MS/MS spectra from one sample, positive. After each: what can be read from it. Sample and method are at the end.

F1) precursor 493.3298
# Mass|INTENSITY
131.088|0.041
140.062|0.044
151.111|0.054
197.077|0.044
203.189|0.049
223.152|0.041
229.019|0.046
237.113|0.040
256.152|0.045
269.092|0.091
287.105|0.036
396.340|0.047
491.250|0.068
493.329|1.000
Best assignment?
Composition C30H46NaO4+; not identified further. Another ion of the same compound would help confirm this. Observed at 6.2 min.

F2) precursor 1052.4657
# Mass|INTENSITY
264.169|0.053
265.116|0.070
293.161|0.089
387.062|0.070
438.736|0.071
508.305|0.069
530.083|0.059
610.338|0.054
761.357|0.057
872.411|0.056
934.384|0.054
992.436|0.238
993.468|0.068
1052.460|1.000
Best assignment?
Tentative composition C48H75O25+. The selected precursor is its M+1 isotope peak. Observed at 6.1 min.

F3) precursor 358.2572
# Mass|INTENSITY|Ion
100.041|0.271|
102.054|0.400|C4H8NO2+
126.056|0.143|C6H8NO2+
154.049|0.498|C7H8NO3+
158.117|1.000|C8H16NO2+
162.075|0.185|C6H12NO4+
163.076|0.188|C10H11O2+
172.059|0.695|
174.067|0.194|C11H10O2+•
177.067|0.245|
212.163|0.140|
219.140|0.165|
228.121|0.145|C11H18NO4+
285.190|0.133|
Annotation?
Tentative composition C19H36NO5+. This scan alone may not settle the call. Confidence 0.82. Observed at 6.5 min.

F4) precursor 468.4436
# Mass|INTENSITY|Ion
97.069|0.139|
123.123|0.129|
223.032|0.129|
264.126|0.126|
265.112|0.133|
311.297|0.702|C20H39O2+
312.296|0.380|
313.304|0.137|
328.326|0.290|
368.353|1.000|C23H46NO2+
369.331|0.169|
369.363|0.529|
466.335|0.126|
468.448|0.300|
Which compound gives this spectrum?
Tentative composition C29H58NO3+. This scan alone may not settle the call. Confidence 0.86. Observed at 7.4 min.

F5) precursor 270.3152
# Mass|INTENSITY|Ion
124.089|0.024|
127.124|0.033|
141.055|0.022|
156.169|0.013|
158.191|0.401|C10H24N+
159.195|0.022|
171.117|0.018|
270.315|1.000|C18H40N+ precursor
Best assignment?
Composition C18H40N+; not identified further. Class: Organonitrogen compounds. This scan alone may not settle the call. Confidence 0.92. Observed at 5.8 min.

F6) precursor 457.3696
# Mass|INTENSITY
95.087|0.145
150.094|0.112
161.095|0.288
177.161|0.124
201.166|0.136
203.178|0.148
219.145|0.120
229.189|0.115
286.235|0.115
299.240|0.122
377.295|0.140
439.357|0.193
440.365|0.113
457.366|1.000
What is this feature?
Tentative composition C30H49O3+. Observed at 6.4 min.

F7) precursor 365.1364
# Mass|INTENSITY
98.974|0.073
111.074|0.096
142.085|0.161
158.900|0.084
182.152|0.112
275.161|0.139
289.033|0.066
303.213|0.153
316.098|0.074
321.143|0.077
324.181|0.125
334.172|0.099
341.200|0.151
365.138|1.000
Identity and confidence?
Composition C20H22NaO5+; not identified further. Another ion of the same compound would help confirm this. Observed at 6.2 min.

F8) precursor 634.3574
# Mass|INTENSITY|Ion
189.166|0.146|
254.143|0.113|C16H18N2O+•
260.165|0.435|C16H22NO2+
278.174|0.198|
315.062|0.111|
320.197|0.144|C17H26N3O3+
349.189|0.125|
462.216|0.138|
514.318|0.260|C26H40N7O4+
522.227|0.174|
528.193|0.110|
574.331|0.383|C28H44N7O6+ (loss of C2H4O2)
575.352|0.132|C29H47N6O6+ (loss of CHNO2)
634.360|1.000|C30H48N7O8+ precursor
Annotation?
Tentative composition C30H48N7O8+. This spectrum alone may not be enough to confirm it. Confidence 0.58. Observed at 7.0 min.

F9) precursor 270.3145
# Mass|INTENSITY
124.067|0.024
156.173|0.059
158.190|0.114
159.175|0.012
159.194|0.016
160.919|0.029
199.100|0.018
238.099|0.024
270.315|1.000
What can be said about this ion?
Composition C18H40N+; not identified further. This scan alone may not settle the call. Observed at 5.8 min.

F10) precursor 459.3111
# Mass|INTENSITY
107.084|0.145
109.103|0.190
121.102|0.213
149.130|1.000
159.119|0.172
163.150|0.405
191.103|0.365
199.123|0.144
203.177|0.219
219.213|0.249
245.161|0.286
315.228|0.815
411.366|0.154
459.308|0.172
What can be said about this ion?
Tentative composition C28H43O5+. This scan alone may not settle the call. Some main peaks are unassigned, so the spectrum may be mixed. Observed at 7.3 min.

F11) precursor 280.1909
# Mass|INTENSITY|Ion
105.069|0.034|
109.104|0.099|
134.106|0.034|
149.130|0.038|
150.091|0.098|C9H12NO+
152.106|0.052|C9H14NO+
159.048|0.040|
180.083|0.037|
182.116|0.036|
195.094|0.096|
196.087|0.046|
224.128|1.000|C12H18NO3+ (loss of C4H8)
225.129|0.078|
280.193|0.355|C16H26NO3+ precursor
Which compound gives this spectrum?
Likely formula C16H25NO3 ([M+H]+, ion C16H26NO3+). This scan alone may not settle the call. Confidence 0.84. Observed at 6.0 min.

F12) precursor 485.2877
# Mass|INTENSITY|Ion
107.087|0.081|
111.045|0.115|C6H7O2+
111.082|0.084|C7H11O+
129.060|0.099|
133.101|1.000|C10H13+
134.106|0.223|
135.077|0.085|
145.104|0.105|
149.097|0.411|C10H13O+
149.135|0.090|
311.294|0.084|
437.367|0.094|
447.209|0.096|
483.287|0.083|
What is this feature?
[M+H]+ of C29H40O6, probably CCCc1ccc(C2OC(C(O)CO)C3OC(c4ccc(CCC)cc4)OC(CCC)C3O2)cc1. Confidence 0.83. Observed at 7.1 min.
Chance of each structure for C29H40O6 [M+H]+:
- CCCc1ccc(C2OC(C(O)CO)C3OC(c4ccc(CCC)cc4)OC(CCC)C3O2)cc1 (83%)
- other (17%)

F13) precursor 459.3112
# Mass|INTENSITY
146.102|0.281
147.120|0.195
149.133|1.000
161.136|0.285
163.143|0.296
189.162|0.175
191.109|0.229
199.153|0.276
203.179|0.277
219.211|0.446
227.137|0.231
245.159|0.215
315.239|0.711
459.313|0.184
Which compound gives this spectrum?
Tentative composition C28H43O5+. This scan alone may not settle the call. Some main peaks are unassigned, so the spectrum may be mixed. Observed at 7.4 min.

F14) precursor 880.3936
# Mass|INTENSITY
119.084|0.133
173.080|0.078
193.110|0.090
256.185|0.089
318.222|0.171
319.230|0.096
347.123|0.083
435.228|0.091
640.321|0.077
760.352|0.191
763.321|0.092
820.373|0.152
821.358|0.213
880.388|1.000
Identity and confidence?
Precursor loses C2H4O2 to 820.373. Observed at 5.9 min.

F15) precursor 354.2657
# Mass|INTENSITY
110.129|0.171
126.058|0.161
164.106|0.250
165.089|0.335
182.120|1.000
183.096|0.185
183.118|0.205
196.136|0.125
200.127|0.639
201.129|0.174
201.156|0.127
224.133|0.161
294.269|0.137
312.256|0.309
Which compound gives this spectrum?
Tentative composition C20H36NO4+. Some main peaks are unassigned, so the spectrum may be mixed. Observed at 6.1 min.

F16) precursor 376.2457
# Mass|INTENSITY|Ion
95.085|0.068|C7H11+
131.085|0.064|C10H11+
136.099|0.055|
136.917|0.052|
147.065|0.077|C6H11O4+
155.094|0.110|
164.105|0.143|C8H15NNaO+
203.022|0.061|
203.120|0.051|
204.103|0.153|C12H14NO2+
205.104|0.052|
264.113|0.074|
316.226|0.187|C18H31NNaO2+ (loss of C2H4O2)
376.245|1.000|C20H35NNaO4+ precursor
What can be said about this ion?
Tentative composition C20H35NNaO4+. This scan alone may not settle the call. Confidence 0.79. Observed at 6.9 min.

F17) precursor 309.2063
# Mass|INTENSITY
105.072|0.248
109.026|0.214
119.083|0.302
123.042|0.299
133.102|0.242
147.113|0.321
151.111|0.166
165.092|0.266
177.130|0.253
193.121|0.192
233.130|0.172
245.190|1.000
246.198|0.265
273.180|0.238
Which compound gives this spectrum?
Tentative composition C18H29O4+. Some main peaks are unassigned, so the spectrum may be mixed. Observed at 5.5 min.

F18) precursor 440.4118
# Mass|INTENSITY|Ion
107.088|0.160|
117.073|0.153|
121.101|0.110|C9H13+
135.115|0.155|
137.134|0.130|
169.091|0.198|
191.180|0.140|C14H23+
275.145|0.140|
283.261|0.577|C18H35O2+
284.266|0.112|
340.322|1.000|C21H42NO2+
340.369|0.122|
341.322|0.148|
440.418|0.262|
Annotation?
Tentative composition C27H54NO3+. This scan alone may not settle the call. Confidence 0.79. Observed at 6.7 min.
Chance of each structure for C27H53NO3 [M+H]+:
- CCCCCCCCCCCCCCCC(=O)OCCN1C(C)(C)CC(O)CC1(C)C (in silico) (16%)
- other (84%)

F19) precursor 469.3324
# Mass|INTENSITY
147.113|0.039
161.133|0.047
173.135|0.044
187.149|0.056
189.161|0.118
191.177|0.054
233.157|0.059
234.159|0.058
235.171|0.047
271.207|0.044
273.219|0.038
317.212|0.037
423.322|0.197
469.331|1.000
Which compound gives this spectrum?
Tentative composition C30H45O4+. Observed at 6.5 min.

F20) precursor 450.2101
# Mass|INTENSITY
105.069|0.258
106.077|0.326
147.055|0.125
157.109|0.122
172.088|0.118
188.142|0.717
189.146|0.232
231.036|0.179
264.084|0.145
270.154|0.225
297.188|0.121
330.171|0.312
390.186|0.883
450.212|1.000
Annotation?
Unknown. Observed at 5.1 min.

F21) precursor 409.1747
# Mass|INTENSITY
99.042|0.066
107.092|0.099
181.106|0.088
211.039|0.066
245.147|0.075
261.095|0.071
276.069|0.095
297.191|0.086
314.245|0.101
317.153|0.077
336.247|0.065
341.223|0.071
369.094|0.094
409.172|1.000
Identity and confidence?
Tentative composition C21H26N2NaO5+. Another ion of the same compound would help confirm this. Observed at 5.3 min.

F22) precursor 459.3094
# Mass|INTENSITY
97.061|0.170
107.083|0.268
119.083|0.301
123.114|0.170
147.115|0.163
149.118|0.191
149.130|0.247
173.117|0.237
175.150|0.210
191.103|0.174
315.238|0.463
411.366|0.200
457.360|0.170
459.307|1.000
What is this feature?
Tentative composition C28H43O5+. This scan alone may not settle the call. Some main peaks are unassigned, so the spectrum may be mixed. Observed at 7.4 min.

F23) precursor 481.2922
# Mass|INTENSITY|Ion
105.067|0.014|
197.051|0.016|
206.111|0.017|
242.188|0.015|
271.161|0.018|
355.223|0.448|C21H32NaO3+
356.225|0.175|
362.271|0.017|
370.835|0.020|
416.840|0.015|
449.277|0.016|
478.179|0.016|
479.342|0.029|
481.290|1.000|C28H42NaO5+ precursor
Annotation?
Likely formula C28H42O5 ([M+Na]+, ion C28H42NaO5+). This scan alone may not settle the call. Confidence 0.77. Observed at 7.3 min.
Chance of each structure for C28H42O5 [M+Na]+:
- Chaxine B, CC(C)C(C)C=CC(C)C1CCC2C(=CC(=O)OC3(C)CCC(O)CC3=O)C(=O)CCC21C (30%)
- CC(C)C(C)C=CC(C)C1CCC2C(=CC(=O)OC3CCC(C)(O)C(=O)C3)C(=O)CCC21C (3%)
- other (67%)

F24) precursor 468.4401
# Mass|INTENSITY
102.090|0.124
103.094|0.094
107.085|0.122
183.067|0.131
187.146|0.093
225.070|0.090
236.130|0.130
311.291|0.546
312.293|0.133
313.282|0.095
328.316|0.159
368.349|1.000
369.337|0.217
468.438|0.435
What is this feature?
Tentative composition C29H58NO3+. Observed at 7.4 min.

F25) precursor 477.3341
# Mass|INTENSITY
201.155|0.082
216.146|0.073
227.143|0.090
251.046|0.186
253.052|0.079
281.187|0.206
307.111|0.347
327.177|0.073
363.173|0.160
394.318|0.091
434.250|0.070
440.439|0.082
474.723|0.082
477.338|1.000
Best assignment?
Composition C30H46NaO3+; not identified further. Another ion of the same compound would help confirm this. Observed at 7.0 min.

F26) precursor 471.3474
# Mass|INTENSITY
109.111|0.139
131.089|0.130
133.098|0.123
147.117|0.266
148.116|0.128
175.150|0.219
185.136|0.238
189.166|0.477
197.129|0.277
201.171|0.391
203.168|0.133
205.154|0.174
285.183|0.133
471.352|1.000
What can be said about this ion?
Low-mass fragments fit 147.117 C11H15+. Observed at 5.4 min.

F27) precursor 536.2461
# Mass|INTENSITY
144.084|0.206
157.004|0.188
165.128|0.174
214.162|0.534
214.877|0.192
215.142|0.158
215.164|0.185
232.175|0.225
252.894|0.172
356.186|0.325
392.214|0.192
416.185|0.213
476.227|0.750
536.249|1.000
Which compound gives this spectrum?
Precursor loses C2H4O2 to 476.227, C6H12O6 to 356.186. Low-mass fragments fit 165.128 C11H17O+. Observed at 5.3 min.

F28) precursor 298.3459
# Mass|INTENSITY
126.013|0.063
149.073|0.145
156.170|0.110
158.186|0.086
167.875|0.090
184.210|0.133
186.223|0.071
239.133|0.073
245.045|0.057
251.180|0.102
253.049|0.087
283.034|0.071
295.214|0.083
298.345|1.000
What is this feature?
Composition C20H44N+; not identified further. This scan alone may not settle the call. Observed at 6.4 min.

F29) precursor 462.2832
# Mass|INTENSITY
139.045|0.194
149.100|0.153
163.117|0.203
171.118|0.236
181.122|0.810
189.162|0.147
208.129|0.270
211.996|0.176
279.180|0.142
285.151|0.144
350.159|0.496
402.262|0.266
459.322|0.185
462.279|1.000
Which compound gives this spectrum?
Precursor loses C2H4O2 to 402.262. Low-mass fragments fit 171.118 C13H15+. Observed at 6.9 min.

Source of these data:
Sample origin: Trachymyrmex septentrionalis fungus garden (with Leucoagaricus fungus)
MS platform: maXis
This injection: extract: dichloromethane-methanol 2:1; material: fungus garden; latitude and longitude as deposited: 30.46 N, 84.38 W; method: UPLC C18 reversed phase, maXis Q-TOF, ESI positive; health: healthy; setting: Florida (colony collection site)
Title: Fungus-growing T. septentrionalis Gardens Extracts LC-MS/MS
Tags: Trachymyrmex septentrionalis
Repository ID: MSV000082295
